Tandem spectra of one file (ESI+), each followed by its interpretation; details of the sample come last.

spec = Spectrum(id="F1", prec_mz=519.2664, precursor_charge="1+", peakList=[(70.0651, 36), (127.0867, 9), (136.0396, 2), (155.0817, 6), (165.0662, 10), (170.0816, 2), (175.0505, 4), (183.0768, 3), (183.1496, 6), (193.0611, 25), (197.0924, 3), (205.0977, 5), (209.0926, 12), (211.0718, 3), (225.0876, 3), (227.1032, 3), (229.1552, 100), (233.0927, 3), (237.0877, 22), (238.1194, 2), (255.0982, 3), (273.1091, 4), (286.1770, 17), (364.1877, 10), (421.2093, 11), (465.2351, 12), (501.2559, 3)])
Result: Ion C22H39N4O10+, likely [M+H]+ of C22H38N4O10; structure open. (p = 0.78). RT = 2.8 min.
Annotated peaks: m/z 70.0651 C4H8N+; m/z 127.0867 C6H11N2O+; m/z 155.0817 C7H11N2O2+; m/z 165.0662 C8H9N2O2+; m/z 175.0505 C9H7N2O2+; m/z 183.1496 C10H19N2O+; m/z 193.0611 C9H9N2O3+; m/z 205.0977 C11H13N2O2+; m/z 209.0926 C10H13N2O3+; m/z 229.1552 C11H21N2O3+; m/z 237.0877 C11H13N2O4+; m/z 286.1770 C13H24N3O4+; m/z 364.1877 C20H28O6+•; m/z 421.2093 C20H29N4O6+; m/z 465.2351 C22H33N4O7+

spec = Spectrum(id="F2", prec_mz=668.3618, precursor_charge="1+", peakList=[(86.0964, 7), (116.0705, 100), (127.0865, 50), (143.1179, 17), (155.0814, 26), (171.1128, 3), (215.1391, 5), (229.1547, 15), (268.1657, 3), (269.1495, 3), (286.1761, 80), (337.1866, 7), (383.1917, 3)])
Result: By mass alone: 155.0814 C7H11N2O2+, 143.1179 C7H15N2O+, 127.0865 C6H11N2O+, 116.0705 C5H10NO2+, 86.0964 C5H12N+. Formula: undetermined. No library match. RT = 2.9 min

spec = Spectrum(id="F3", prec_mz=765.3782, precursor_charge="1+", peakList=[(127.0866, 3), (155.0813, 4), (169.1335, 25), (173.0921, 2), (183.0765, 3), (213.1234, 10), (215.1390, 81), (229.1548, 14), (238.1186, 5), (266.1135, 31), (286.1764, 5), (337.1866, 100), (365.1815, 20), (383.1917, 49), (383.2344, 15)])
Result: Ion C34H53N8O12+, likely [2M+H]+ of C17H26N4O6; structure open. Another ion of the same compound would help confirm this. (p = 0.75). RT = 2.9 min.
Annotated peaks: m/z 155.0813 C7H11N2O2+; m/z 169.1335 C9H17N2O+; m/z 213.1234 C10H17N2O3+; m/z 215.1390 C10H19N2O3+; m/z 229.1548 C11H21N2O3+; m/z 238.1186 C11H16N3O3+; m/z 266.1135 C12H16N3O4+; m/z 286.1764 C13H24N3O4+; m/z 383.2344 C23H31N2O3+

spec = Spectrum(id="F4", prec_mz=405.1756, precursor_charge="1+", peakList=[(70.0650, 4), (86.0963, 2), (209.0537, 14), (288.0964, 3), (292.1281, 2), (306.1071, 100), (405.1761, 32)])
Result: Ion C17H26N4NaO6+, likely [M+Na]+ of C17H26N4O6; structure open. Another ion of the same compound would help confirm this. (p = 0.89). RT = 2.9 min.
Annotated peaks: m/z 209.0537 C7H10N2NaO4+; m/z 306.1071 C12H17N3NaO5+; m/z 405.1761 C17H26N4NaO6+ precursor

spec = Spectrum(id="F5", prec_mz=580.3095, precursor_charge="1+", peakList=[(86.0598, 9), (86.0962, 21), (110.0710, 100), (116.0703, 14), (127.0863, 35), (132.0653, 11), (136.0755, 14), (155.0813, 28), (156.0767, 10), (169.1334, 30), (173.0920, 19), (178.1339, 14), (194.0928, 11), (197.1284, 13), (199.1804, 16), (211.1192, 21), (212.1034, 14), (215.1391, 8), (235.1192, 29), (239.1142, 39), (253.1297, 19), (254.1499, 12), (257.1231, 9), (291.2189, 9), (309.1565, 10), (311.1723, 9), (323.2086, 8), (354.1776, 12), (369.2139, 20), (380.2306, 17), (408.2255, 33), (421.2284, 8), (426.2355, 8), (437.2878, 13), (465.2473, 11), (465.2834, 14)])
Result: Best ion formula, uncertain: C26H42N7O8+. Another ion of the same compound would help confirm this. (p = 0.75). RT = 2.8 min.
Annotated peaks: m/z 86.0598 C4H8NO+; m/z 86.0962 C5H12N+; m/z 110.0710 C5H8N3+; m/z 116.0703 C5H10NO2+; m/z 127.0863 C6H11N2O+; m/z 132.0653 C5H10NO3+; m/z 136.0755 C8H10NO+; m/z 155.0813 C7H11N2O2+; m/z 156.0767 C6H10N3O2+; m/z 169.1334 C9H17N2O+; m/z 173.0920 C7H13N2O3+; m/z 178.1339 C10H16N3+; m/z 194.0928 C9H12N3O2+; m/z 197.1284 C10H17N2O2+; m/z 199.1804 C11H23N2O+; m/z 211.1192 C9H15N4O2+; m/z 212.1034 C9H14N3O3+; m/z 215.1391 C10H19N2O3+; m/z 235.1192 C11H15N4O2+; m/z 239.1142 C10H15N4O3+; m/z 253.1297 C11H17N4O3+; m/z 254.1499 C12H20N3O3+; m/z 257.1231 C9H21O8+; m/z 291.2189 C16H27N4O+; m/z 309.1565 C14H21N4O4+; m/z 311.1723 C14H23N4O4+; m/z 323.2086 C16H27N4O3+; m/z 354.1776 C15H24N5O5+; m/z 369.2139 C17H29N4O5+; m/z 421.2284 C17H33N4O8+; m/z 426.2355 C19H32N5O6+; m/z 437.2878 C21H37N6O4+

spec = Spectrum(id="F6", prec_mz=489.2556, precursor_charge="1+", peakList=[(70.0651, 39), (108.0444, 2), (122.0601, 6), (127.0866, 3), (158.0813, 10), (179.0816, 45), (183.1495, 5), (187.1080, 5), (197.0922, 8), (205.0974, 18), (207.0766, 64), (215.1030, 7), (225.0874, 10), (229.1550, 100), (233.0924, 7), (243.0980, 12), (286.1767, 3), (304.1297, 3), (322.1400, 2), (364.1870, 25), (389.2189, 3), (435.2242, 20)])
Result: Neutral losses: 3 H2O to 435.2242. By mass alone: 158.0813 C7H12NO3+, 122.0601 C7H8NO+, 70.0651 C4H8N+. Possible markers: 70.0651 (proline immonium). Formula: undetermined. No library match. RT = 2.8 min

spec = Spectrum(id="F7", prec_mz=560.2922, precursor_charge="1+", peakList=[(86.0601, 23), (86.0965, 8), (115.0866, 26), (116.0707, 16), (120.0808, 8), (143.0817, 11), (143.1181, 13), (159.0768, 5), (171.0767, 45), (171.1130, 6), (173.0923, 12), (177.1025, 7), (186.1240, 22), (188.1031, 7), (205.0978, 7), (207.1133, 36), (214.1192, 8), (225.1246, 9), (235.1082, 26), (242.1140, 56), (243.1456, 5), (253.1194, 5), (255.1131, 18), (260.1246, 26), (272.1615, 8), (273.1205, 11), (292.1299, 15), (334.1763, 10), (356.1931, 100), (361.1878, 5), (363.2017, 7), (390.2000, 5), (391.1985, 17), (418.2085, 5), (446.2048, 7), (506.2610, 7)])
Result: Ion C24H42N5O10+, likely [M+H]+ of C24H41N5O10; structure open. This scan alone may not settle the call. (p = 0.88). RT = 2.8 min.
Structure candidates for C24H41N5O10 [M+H]+, most likely first: 10% CCC(C)C(NC(=O)C(CCC(=O)O)NC(=O)C(N)C(C)O)C(=O)N1CCCC1C(=O)NC(C(=O)O)C(C)O (in silico); 6% CC(C)CC(NC(=O)C(CCC(=O)O)NC(=O)C(N)C(C)O)C(=O)N1CCCC1C(=O)NC(C(=O)O)C(C)O (in silico); 84% something else
Annotated peaks: m/z 86.0601 C4H8NO+; m/z 86.0965 C5H12N+; m/z 115.0866 C5H11N2O+; m/z 116.0707 C5H10NO2+; m/z 120.0808 C8H10N+; m/z 143.0817 C6H11N2O2+; m/z 143.1181 C7H15N2O+; m/z 159.0768 C6H11N2O3+; m/z 171.0767 C7H11N2O3+; m/z 171.1130 C8H15N2O2+; m/z 173.0923 C7H13N2O3+; m/z 177.1025 C10H13N2O+; m/z 186.1240 C8H16N3O2+; m/z 188.1031 C7H14N3O3+; m/z 205.0978 C11H13N2O2+; m/z 207.1133 C11H15N2O2+; m/z 214.1192 C9H16N3O3+; m/z 235.1082 C12H15N2O3+; m/z 242.1140 C10H16N3O4+; m/z 243.1456 C10H19N4O3+; m/z 253.1194 C12H17N2O4+; m/z 255.1131 C15H15N2O2+; m/z 260.1246 C10H18N3O5+; m/z 272.1615 C12H22N3O4+; m/z 292.1299 C14H18N3O4+; m/z 334.1763 C17H24N3O4+; m/z 391.1985 C21H29NO6+•; m/z 418.2085 C19H32NO9+; m/z 506.2610 C24H36N5O7+

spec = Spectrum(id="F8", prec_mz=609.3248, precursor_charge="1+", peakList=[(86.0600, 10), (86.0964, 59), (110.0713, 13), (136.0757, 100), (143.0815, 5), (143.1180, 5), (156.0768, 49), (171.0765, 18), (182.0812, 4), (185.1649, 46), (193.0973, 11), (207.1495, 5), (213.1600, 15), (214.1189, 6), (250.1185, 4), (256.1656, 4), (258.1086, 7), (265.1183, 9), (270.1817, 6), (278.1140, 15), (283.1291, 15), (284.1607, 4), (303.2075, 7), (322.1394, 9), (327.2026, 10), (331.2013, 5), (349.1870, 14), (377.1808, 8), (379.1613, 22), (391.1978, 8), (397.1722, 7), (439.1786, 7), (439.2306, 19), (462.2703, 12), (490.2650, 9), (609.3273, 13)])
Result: Tentatively CCC(C)C(N)C(=O)NC(C(=O)NCC(=O)NCC(=O)NC(Cc1ccc(O)cc1)C(=O)NC(C(=O)O)C(C)O)C(C)C or a related isomer (C28H44N6O9, [M+H]+). Class: Polypeptides. (p = 0.51). RT = 2.8 min.
Structure candidates for C28H44N6O9 [M+H]+, most likely first: 13% CCC(C)C(N)C(=O)NC(C(=O)NCC(=O)NCC(=O)NC(Cc1ccc(O)cc1)C(=O)NC(C(=O)O)C(C)O)C(C)C; 87% something else
Annotated peaks: m/z 86.0600 C4H8NO+; m/z 86.0964 C5H12N+; m/z 110.0713 C5H8N3+; m/z 136.0757 C8H10NO+; m/z 143.0815 C6H11N2O2+; m/z 143.1180 C7H15N2O+; m/z 156.0768 C6H10N3O2+; m/z 171.0765 C7H11N2O3+; m/z 185.1649 C10H21N2O+; m/z 193.0973 C10H13N2O2+; m/z 207.1495 C12H19N2O+; m/z 213.1600 C11H21N2O2+; m/z 214.1189 C9H16N3O3+; m/z 250.1185 C12H16N3O3+; m/z 258.1086 C10H16N3O5+; m/z 265.1183 C13H17N2O4+; m/z 270.1817 C13H24N3O3+; m/z 278.1140 C13H16N3O4+; m/z 283.1291 C13H19N2O5+; m/z 303.2075 C18H27N2O2+; m/z 322.1394 C15H20N3O5+; m/z 331.2013 C19H27N2O3+; m/z 379.1613 C17H23N4O6+; m/z 397.1722 C17H25N4O7+; m/z 439.2306 C19H31N6O6+; m/z 490.2650 C24H36N5O6+; m/z 609.3273 C28H45N6O9+ precursor

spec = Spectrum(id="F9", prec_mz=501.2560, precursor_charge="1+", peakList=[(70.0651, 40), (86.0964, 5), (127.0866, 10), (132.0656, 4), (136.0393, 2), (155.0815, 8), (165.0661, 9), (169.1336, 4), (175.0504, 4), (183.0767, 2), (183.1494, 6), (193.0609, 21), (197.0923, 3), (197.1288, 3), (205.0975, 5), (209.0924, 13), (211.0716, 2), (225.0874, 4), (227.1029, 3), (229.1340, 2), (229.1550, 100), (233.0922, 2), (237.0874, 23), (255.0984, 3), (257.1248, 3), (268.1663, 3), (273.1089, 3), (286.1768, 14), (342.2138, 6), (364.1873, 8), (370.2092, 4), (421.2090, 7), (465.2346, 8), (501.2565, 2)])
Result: Ion C22H37N4O9+, likely [M+H]+ of C22H36N4O9; structure open. (p = 0.78). RT = 2.8 min.
Annotated peaks: m/z 70.0651 C4H8N+; m/z 86.0964 C5H12N+; m/z 127.0866 C6H11N2O+; m/z 132.0656 C5H10NO3+; m/z 155.0815 C7H11N2O2+; m/z 165.0661 C8H9N2O2+; m/z 183.1494 C10H19N2O+; m/z 193.0609 C9H9N2O3+; m/z 205.0975 C11H13N2O2+; m/z 209.0924 C10H13N2O3+; m/z 225.0874 C10H13N2O4+; m/z 229.1550 C11H21N2O3+; m/z 237.0874 C11H13N2O4+; m/z 286.1768 C13H24N3O4+; m/z 364.1873 C18H26N3O5+; m/z 421.2090 C20H29N4O6+; m/z 465.2346 C22H33N4O7+; m/z 501.2565 C22H37N4O9+ precursor

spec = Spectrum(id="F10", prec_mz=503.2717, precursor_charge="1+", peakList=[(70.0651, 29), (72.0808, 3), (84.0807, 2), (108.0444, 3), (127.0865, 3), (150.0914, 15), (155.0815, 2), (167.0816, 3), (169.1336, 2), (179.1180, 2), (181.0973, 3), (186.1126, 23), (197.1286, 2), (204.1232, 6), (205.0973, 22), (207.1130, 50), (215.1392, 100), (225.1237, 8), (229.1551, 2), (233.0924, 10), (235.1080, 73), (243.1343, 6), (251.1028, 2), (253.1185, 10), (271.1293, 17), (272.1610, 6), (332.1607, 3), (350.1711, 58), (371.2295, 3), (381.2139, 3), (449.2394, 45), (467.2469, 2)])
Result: Neutral losses: 3 H2O to 449.2394. By mass alone: 150.0914 C9H12NO+, 70.0651 C4H8N+. Possible markers: 70.0651 (proline immonium). Tentative formulas, best first: C22H39N4O9+ 0.34. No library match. RT = 2.8 min

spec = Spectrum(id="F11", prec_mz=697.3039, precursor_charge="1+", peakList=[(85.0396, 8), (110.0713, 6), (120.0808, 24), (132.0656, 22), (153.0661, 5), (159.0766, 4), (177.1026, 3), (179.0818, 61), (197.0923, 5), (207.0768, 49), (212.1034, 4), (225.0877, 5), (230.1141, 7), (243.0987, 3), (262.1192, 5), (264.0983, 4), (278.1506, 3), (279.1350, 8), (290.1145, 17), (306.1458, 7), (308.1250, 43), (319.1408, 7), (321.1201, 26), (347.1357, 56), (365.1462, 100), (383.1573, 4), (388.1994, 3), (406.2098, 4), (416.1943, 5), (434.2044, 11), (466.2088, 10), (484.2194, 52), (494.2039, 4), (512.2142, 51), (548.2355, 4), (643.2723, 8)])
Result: By mass alone: 132.0656 C5H10NO3+, 120.0808 C8H10N+, 110.0713 C5H8N3+, 85.0396 C3H5N2O+. Possible markers: 120.0808 (phenylalanine immonium). Formula: undetermined. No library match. RT = 2.8 min

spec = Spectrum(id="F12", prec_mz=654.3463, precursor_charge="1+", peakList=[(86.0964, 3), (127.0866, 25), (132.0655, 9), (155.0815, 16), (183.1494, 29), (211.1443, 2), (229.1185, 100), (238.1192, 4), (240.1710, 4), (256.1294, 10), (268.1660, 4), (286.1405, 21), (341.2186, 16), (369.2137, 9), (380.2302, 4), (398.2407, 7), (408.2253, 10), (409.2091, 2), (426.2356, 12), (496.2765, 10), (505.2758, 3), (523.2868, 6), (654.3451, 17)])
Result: Ion C29H48N7O10+, likely [M+H]+ of C29H47N7O10; structure open. (p = 0.82). RT = 2.8 min.
Annotated peaks: m/z 127.0866 C6H11N2O+; m/z 132.0655 C5H10NO3+; m/z 155.0815 C7H11N2O2+; m/z 183.1494 C10H19N2O+; m/z 229.1185 C10H17N2O4+; m/z 256.1294 C11H18N3O4+; m/z 341.2186 C16H29N4O4+; m/z 369.2137 C17H29N4O5+; m/z 398.2407 C18H32N5O5+; m/z 408.2253 C19H30N5O5+; m/z 426.2356 C19H32N5O6+; m/z 496.2765 C23H38N5O7+; m/z 523.2868 C24H39N6O7+; m/z 654.3451 C29H48N7O10+ precursor

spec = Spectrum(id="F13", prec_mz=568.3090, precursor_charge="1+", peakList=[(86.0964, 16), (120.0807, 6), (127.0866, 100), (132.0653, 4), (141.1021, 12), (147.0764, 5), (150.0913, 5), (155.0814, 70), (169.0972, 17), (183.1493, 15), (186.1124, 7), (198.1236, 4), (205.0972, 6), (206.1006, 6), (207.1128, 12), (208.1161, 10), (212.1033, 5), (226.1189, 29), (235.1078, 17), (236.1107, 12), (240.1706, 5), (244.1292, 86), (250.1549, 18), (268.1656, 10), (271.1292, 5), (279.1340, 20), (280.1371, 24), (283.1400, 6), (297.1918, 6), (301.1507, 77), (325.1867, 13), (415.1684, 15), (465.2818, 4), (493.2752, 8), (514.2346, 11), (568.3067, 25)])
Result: Ion C25H42N7O8+, likely [M+H]+ of C25H41N7O8; structure open. (p = 0.75). RT = 2.8 min.
Annotated peaks: m/z 86.0964 C5H12N+; m/z 120.0807 C8H10N+; m/z 127.0866 C6H11N2O+; m/z 132.0653 C5H10NO3+; m/z 141.1021 C7H13N2O+; m/z 147.0764 C5H11N2O3+; m/z 150.0913 C9H12NO+; m/z 155.0814 C7H11N2O2+; m/z 169.0972 C8H13N2O2+; m/z 183.1493 C10H19N2O+; m/z 186.1124 C9H16NO3+; m/z 198.1236 C9H16N3O2+; m/z 205.0972 C11H13N2O2+; m/z 207.1128 C11H15N2O2+; m/z 212.1033 C9H14N3O3+; m/z 226.1189 C10H16N3O3+; m/z 235.1078 C12H15N2O3+; m/z 240.1706 C12H22N3O2+; m/z 244.1292 C10H18N3O4+; m/z 250.1549 C13H20N3O2+; m/z 268.1656 C13H22N3O3+; m/z 271.1292 C12H19N2O5+; m/z 279.1340 C14H19N2O4+; m/z 280.1371 C7H18N7O5+; m/z 283.1400 C12H19N4O4+; m/z 301.1507 C12H21N4O5+; m/z 415.1684 C16H25N5O8+•; m/z 465.2818 C22H37N6O5+; m/z 493.2752 C23H37N6O6+; m/z 568.3067 C25H42N7O8+ precursor

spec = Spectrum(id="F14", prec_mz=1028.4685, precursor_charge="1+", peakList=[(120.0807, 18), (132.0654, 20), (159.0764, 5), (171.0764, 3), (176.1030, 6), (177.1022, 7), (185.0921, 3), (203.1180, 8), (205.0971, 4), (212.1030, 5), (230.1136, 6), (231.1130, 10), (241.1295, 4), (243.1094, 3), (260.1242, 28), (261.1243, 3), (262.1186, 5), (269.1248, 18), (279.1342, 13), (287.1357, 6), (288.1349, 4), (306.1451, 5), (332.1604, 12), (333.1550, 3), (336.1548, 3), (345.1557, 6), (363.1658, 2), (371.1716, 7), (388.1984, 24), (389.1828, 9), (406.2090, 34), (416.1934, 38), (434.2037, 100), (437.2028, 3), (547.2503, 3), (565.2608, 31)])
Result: By mass alone: 132.0654 C5H10NO3+, 120.0807 C8H10N+. Possible markers: 120.0807 (phenylalanine immonium). Formula: undetermined. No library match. RT = 2.8 min

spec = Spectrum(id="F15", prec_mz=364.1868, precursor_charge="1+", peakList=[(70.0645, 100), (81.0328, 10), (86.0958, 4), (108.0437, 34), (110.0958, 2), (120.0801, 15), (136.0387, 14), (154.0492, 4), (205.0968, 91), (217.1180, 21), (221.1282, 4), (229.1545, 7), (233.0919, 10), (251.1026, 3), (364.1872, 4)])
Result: Ion C18H26N3O5+, likely [M+H]+ of C18H25N3O5; structure open. (p = 0.82). RT = 2.9 min.
Annotated peaks: m/z 70.0645 C4H8N+; m/z 81.0328 C5H5O+; m/z 108.0437 C6H6NO+; m/z 120.0801 C8H10N+; m/z 136.0387 C7H6NO2+; m/z 205.0968 C11H13N2O2+; m/z 217.1180 C9H17N2O4+; m/z 229.1545 C11H21N2O3+; m/z 233.0919 C12H13N2O3+; m/z 364.1872 C18H26N3O5+ precursor

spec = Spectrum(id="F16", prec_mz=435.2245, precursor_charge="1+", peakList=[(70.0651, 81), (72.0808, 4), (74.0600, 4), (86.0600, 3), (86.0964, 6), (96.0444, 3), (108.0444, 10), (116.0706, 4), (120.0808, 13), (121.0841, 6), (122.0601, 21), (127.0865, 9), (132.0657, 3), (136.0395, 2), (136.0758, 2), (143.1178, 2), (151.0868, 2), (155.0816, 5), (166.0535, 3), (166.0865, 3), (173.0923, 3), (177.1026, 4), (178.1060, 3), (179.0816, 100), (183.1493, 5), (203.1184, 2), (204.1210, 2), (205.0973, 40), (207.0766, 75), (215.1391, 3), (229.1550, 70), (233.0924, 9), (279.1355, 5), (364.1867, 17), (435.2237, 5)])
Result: Ion C21H31N4O6+, likely [M+H]+ of C21H30N4O6; structure open. (p = 0.81). RT = 2.8 min.
Structure candidates for C21H30N4O6 [M+H]+, most likely first: 15% CCC(C)C(NC(=O)C1CCCN1C(=O)C(Cc1ccc(O)cc1)NC(N)=O)C(=O)O (in silico); 85% something else
Annotated peaks: m/z 70.0651 C4H8N+; m/z 72.0808 C4H10N+; m/z 86.0964 C5H12N+; m/z 108.0444 C6H6NO+; m/z 120.0808 C8H10N+; m/z 122.0601 C7H8NO+; m/z 127.0865 C6H11N2O+; m/z 155.0816 C7H11N2O2+; m/z 177.1026 C10H13N2O+; m/z 179.0816 C9H11N2O2+; m/z 183.1493 C10H19N2O+; m/z 205.0973 C11H13N2O2+; m/z 207.0766 C10H11N2O3+; m/z 229.1550 C11H21N2O3+; m/z 233.0924 C12H13N2O3+; m/z 364.1867 C18H26N3O5+; m/z 435.2237 C21H31N4O6+ precursor

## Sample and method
Source: Burkholderia
Instrument: Orbitrap ID-X
Medium: 2S4G
Extract: butanol
Method: Orbitrap ID-X LC-MS/MS
Dataset: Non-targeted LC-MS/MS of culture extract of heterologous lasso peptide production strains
